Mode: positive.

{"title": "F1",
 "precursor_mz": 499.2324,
 "peakList": [[259.1325, 1000, "C16H19O3+"], [177.0895, 407, "C11H13O2+"], [203.0697, 325, "C12H11O3+"], [245.1175, 269, "C15H17O3+"], [149.0959, 249, "C10H13O+"], [231.1379, 243, "C15H19O2+"], [287.1280, 230, "C17H19O4+"], [260.1367, 224], [175.0749, 220, "C11H11O2+"], [217.1214, 167, "C14H17O2+"]]}
Likely formula C28H34O8 ([M+H]+, ion C28H35O8+). Retention 315 s.

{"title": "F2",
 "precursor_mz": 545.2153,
 "peakList": [[545.2149, 1000, "C30H34NaO8+ precursor"], [285.1094, 759, "C15H18NaO4+"], [245.1172, 642, "C15H17O3+"], [203.0704, 638, "C12H11O3+"], [233.0809, 629, "C13H13O4+"], [283.0934, 583, "C15H16NaO4+"], [263.1281, 562, "C15H19O4+"], [251.0915, 553, "C13H15O5+"], [221.0806, 509, "C12H13O4+"], [177.0910, 445, "C11H13O2+"]]}
Likely formula C30H34O8 ([M+Na]+, ion C30H34NaO8+). This ion alone may not settle the call. Retention 316 s.

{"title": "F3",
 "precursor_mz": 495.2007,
 "peakList": [[233.0801, 1000, "C13H13O4+"], [259.0962, 465, "C15H15O4+"], [257.0807, 373, "C15H13O4+"], [381.1691, 208, "C23H25O5+"], [251.0917, 206, "C13H15O5+"], [217.0852, 175, "C13H13O3+"], [286.1133, 174], [285.1096, 172], [241.0867, 149, "C15H13O3+"], [287.1252, 146]]}
Best ion formula, uncertain: C28H31O8+. Retention 310 s.

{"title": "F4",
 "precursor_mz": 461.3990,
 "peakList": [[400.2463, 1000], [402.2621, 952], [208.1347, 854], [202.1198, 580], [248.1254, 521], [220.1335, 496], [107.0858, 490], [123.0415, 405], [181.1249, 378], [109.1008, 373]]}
Best ion formula, uncertain: C30H53O3+. Much of the strong signal is not assigned to this ion. Retention 337 s.

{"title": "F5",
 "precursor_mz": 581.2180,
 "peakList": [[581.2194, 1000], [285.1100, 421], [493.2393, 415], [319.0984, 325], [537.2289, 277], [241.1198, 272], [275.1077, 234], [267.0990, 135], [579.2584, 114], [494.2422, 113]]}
Neutral losses: CO2 to 537.2289. Formula: undetermined. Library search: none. Retention 325 s.

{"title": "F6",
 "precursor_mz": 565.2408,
 "peakList": [[565.2413, 1000, "C30H38NaO9+ precursor"], [285.1098, 847], [303.1201, 654], [477.2613, 384], [259.1301, 352, "C14H20NaO3+"], [521.2513, 320, "C29H38NaO7+ (CO2 lost)"], [241.1186, 202, "C14H18NaO2+"], [327.1698, 176, "C22H24NaO+"], [286.1132, 141], [419.2184, 136]]}
Tentatively CCCCCC(=O)Cc1cc(OC)cc(O)c1C(=O)Oc1cc(CC(=O)CCCCC)c(C(=O)O)c(OC)c1 or a related isomer (C30H38O9, [M+Na]+). Retention 317 s.
Structure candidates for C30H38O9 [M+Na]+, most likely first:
  CCCCCC(=O)Cc1cc(OC)cc(O)c1C(=O)Oc1cc(CC(=O)CCCCC)c(C(=O)O)c(OC)c1, p=10%
  other, p=90%

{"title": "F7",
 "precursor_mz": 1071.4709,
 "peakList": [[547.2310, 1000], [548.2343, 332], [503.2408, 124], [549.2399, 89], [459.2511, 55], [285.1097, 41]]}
Best ion formula, uncertain: C60H72NaO16+. This ion alone may not settle the call. Much of the strong signal is not assigned to this ion. Retention 328 s.

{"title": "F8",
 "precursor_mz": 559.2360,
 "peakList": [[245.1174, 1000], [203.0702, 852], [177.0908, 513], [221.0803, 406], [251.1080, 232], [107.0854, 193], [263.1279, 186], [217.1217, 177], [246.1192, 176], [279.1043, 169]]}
Low-mass fragments fit 107.0854 C8H11+. Formula: undetermined. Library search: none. Retention 329 s.

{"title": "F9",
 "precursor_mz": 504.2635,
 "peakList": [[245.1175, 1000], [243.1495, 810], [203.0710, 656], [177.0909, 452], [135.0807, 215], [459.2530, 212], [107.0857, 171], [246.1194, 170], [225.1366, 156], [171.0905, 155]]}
Low-mass fragments fit 171.0905 C11H11N2+, 135.0807 C9H11O+, 107.0857 C8H11+. Formula: undetermined. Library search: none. Retention 333 s.

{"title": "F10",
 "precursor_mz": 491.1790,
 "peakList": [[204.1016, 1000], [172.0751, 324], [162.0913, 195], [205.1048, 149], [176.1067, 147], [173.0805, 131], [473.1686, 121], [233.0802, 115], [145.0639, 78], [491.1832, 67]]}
Neutral losses: H2O to 473.1686. Tentative formulas, best first: C19H31N4O9S+, score 0.08. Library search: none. Retention 307 s.

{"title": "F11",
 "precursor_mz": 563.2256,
 "peakList": [[563.2270, 1000, "C30H36NaO9+ precursor"], [303.1205, 776], [283.0947, 654], [233.0811, 225, "C13H13O4+"], [519.2361, 192, "C29H36NaO7+ (CO2 lost)"], [285.1097, 188], [251.0906, 158, "C13H15O5+"], [284.0983, 144], [304.1249, 129], [301.1043, 117, "C15H18NaO5+"]]}
Best ion formula, uncertain: C30H36NaO9+. Retention 305 s.

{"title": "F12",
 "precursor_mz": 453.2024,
 "peakList": [[204.1018, 1000, "C12H14NO2+"], [172.0753, 457, "C11H10NO+"], [162.0910, 271, "C10H12NO+"], [173.0817, 199], [176.1065, 187, "C11H14NO+"], [205.1062, 182], [435.1924, 140, "C25H27N2O5+ (H2O lost)"], [190.0860, 131, "C11H12NO2+"], [145.0640, 114, "C10H9O+"], [189.0820, 82]]}
Best ion formula, uncertain: C25H29N2O6+. Retention 334 s.
Structure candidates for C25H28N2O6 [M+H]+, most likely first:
  COc1cc2c(cc1OC)CC(=O)N(CC(=O)N1CCc3cc(OC)c(OC)cc3C1)C=C2, p=19%
  other, p=81%

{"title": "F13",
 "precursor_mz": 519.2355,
 "peakList": [[285.1104, 1000], [519.2358, 946, "C29H36NaO7+ precursor"], [475.2468, 442, "C28H36NaO5+ (CO2 lost)"], [299.1615, 415, "C17H24NaO3+"], [325.1410, 333], [257.1154, 271], [343.1525, 267], [283.1317, 251, "C18H19O3+"], [501.2252, 234, "C29H34NaO6+ (H2O lost)"], [149.0959, 215, "C10H13O+"]]}
Best ion formula, uncertain: C29H36NaO7+. This ion alone may not settle the call. Retention 320 s.

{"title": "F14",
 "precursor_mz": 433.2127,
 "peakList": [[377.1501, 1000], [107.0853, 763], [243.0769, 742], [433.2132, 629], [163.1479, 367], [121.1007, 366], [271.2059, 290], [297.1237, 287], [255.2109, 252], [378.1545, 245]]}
Neutral losses: C4H8 to 377.1501. Low-mass fragments fit 163.1479 C12H19+, 121.1007 C9H13+, 107.0853 C8H11+. Tentative formulas, best first: C24H34O5P+, score 0.14. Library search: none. Retention 311 s.

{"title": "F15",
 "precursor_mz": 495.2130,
 "peakList": [[204.1016, 1000, "C12H14NO2+"], [190.0858, 388, "C11H12NO2+"], [172.0753, 364, "C11H10NO+"], [205.1074, 321], [477.2025, 271, "C27H29N2O6+ (H2O lost)"], [162.0908, 229, "C10H12NO+"], [173.0823, 186, "C11H11NO+•"], [149.0953, 180, "C10H13O+"], [176.1067, 151, "C11H14NO+"], [159.0793, 124, "C11H11O+"]]}
Best ion formula, uncertain: C27H31N2O7+. Retention 335 s.

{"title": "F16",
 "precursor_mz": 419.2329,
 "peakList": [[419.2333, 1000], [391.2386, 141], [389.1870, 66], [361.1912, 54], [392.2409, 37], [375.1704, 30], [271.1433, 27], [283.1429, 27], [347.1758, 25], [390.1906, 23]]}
Neutral losses: CO to 391.2386. Tentative formulas, best first: C26H31N2O3+, score 0.54. Top candidate: [M+H]+ of C26H30N2O3. If C26H31N2O3+: main product ions: 391.2386 C25H31N2O2+, 389.1870 C24H25N2O3+, 375.1704 C23H23N2O3+, 361.1912 C23H25N2O2+, 347.1758 C22H23N2O2+, 283.1429 C17H19N2O2+, 271.1433 C16H19N2O2+. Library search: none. Retention 317 s.

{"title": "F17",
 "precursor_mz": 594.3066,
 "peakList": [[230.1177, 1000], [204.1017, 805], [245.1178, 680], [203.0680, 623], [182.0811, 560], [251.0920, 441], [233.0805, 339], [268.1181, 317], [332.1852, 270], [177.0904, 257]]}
Tentative formulas, best first: C29H49NNaO8S+, score 0.45. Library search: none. Retention 305 s.

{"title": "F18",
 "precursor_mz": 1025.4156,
 "peakList": [[277.1070, 1000, "C15H17O5+"], [477.1908, 738, "C28H29O7+"], [495.2016, 625, "C28H31O8+"], [251.0912, 388, "C13H15O5+"], [259.0963, 337, "C15H15O4+"], [449.1961, 243, "C27H29O6+"], [478.1942, 215], [496.2052, 190], [278.1106, 163], [243.1016, 94, "C15H15O3+"]]}
Best ion formula, uncertain: C56H65O18+. This ion alone may not settle the call. Retention 310 s.

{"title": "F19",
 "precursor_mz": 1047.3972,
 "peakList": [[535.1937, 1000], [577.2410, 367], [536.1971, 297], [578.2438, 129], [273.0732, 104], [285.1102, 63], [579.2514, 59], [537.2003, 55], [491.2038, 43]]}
Best ion formula, uncertain: C56H64NaO18+. Much of the strong signal is not assigned to this ion. Retention 310 s.

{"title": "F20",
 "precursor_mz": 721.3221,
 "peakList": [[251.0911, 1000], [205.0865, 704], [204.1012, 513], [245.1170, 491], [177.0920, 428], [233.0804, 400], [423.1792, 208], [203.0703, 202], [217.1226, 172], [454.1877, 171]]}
Formula: undetermined. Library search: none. Retention 322 s.

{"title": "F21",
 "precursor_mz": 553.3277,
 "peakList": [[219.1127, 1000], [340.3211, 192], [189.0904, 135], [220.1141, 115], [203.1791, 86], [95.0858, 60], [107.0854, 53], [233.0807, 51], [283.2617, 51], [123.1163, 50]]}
Low-mass fragments fit 123.1163 C9H15+, 107.0854 C8H11+, 95.0858 C7H11+. Formula: undetermined. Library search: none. Retention 336 s.

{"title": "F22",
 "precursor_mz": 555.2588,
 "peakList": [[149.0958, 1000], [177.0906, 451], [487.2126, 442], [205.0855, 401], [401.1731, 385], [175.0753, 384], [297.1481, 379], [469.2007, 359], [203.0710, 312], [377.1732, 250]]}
Formula: undetermined. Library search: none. Retention 320 s.

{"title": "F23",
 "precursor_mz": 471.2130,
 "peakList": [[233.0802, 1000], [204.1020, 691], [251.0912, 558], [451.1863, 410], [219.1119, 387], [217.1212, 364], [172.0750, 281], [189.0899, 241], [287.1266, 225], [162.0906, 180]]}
Best ion formula, uncertain: C28H32NaO5+. This ion alone may not settle the call. Retention 318 s.

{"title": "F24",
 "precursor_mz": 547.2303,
 "peakList": [[547.2319, 1000, "C30H36NaO8+ precursor"], [459.2514, 818], [285.1100, 774], [503.2412, 576, "C29H36NaO6+ (CO2 lost)"], [485.2301, 378, "C29H34NaO5+ (CH2O3 lost)"], [241.1203, 283], [309.1465, 233], [460.2554, 227], [504.2458, 205], [293.1149, 198]]}
Best ion formula, uncertain: C30H36NaO8+. This ion alone may not settle the call. Retention 329 s.

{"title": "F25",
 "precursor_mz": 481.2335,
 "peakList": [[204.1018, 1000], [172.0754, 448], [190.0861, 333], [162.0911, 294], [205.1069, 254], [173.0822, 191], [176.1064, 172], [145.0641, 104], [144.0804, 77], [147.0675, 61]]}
Low-mass fragments fit 144.0804 C10H10N+. Formula: undetermined. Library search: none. Retention 329 s.

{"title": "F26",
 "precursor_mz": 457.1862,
 "peakList": [[219.1015, 1000, "C13H15O3+"], [207.1014, 903, "C12H15O3+"], [235.0967, 729, "C13H15O4+"], [233.0810, 422, "C13H13O4+"], [205.0861, 354, "C12H13O3+"], [221.0809, 214, "C12H13O4+"], [251.0918, 167, "C13H15O5+"], [220.1047, 134], [223.0961, 134, "C12H15O4+"], [189.0908, 114, "C12H13O2+"]]}
Likely formula C25H28O8 ([M+H]+, ion C25H29O8+). Retention 330 s.

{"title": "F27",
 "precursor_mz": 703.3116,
 "peakList": [[667.2906, 1000, "C41H39N4O5+ (2 H2O lost)"], [251.0908, 932], [685.3029, 917, "C41H41N4O6+ (H2O lost)"], [233.0791, 586], [245.1159, 530, "C15H17O3+"], [649.2819, 530, "C41H37N4O4+ (3 H2O lost)"], [437.2348, 429], [204.1008, 427, "C12H14NO2+"], [393.1797, 427, "C23H25N2O4+"], [668.2903, 414]]}
Best ion formula, uncertain: C41H43N4O7+. Retention 331 s.

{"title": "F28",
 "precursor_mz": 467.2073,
 "peakList": [[257.0811, 1000, "C15H13O4+"], [231.1016, 805, "C14H15O3+"], [299.0915, 494, "C17H15O5+"], [317.1027, 243, "C17H17O6+"], [275.0920, 169, "C15H15O5+"], [449.1979, 168], [258.0838, 155], [203.1064, 152, "C13H15O2+"], [232.1049, 148], [273.1123, 140, "C16H17O4+"]]}
Best ion formula, uncertain: C27H31O7+. Retention 327 s.
Structure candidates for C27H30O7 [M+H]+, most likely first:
  Sassafrin C, CCC(C)C=C(C)C=CC(=O)C=C(O)C1=C2C3=COC(CC(C)O)=CC3=CC(=O)C2(C)OC1=O, p=20%
  other, p=80%

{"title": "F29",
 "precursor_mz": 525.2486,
 "peakList": [[203.0703, 1000, "C12H11O3+"], [245.1174, 654, "C15H17O3+"], [177.0905, 564, "C11H13O2+"], [271.1333, 537, "C17H19O3+"], [149.0954, 442, "C10H13O+"], [175.0748, 351, "C11H11O2+"], [135.0802, 322, "C9H11O+"], [285.1483, 268, "C18H21O3+"], [107.0850, 265, "C8H11+"], [203.1062, 252, "C13H15O2+"]]}
Best ion formula, uncertain: C30H37O8+. Retention 324 s.

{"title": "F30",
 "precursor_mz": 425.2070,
 "peakList": [[204.1015, 1000, "C12H14NO2+"], [172.0752, 393, "C11H10NO+"], [162.0912, 230, "C10H12NO+"], [173.0819, 189], [409.1767, 158, "C23H25N2O5+ (CH4 lost)"], [176.1071, 146, "C11H14NO+"], [233.1166, 132, "C14H17O3+"], [205.1048, 123], [145.0643, 123, "C10H9O+"], [177.0907, 90, "C11H13O2+"]]}
Likely formula C24H28N2O5 ([M+H]+, ion C24H29N2O5+). Retention 325 s.

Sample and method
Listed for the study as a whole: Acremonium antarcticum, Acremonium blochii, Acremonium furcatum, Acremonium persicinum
Instrument: impact HD
Preparation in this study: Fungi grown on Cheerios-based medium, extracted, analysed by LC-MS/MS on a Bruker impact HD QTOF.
Method: LC-MS/MS, Bruker impact HD
Medium: Cheerios-based medium
Title: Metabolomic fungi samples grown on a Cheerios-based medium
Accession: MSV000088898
